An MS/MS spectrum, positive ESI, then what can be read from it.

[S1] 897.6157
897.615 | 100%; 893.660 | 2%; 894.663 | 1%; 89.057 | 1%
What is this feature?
Tentative composition C44H90NaO16+. Another ion of the same compound would help confirm this. Retention 7.0 min.
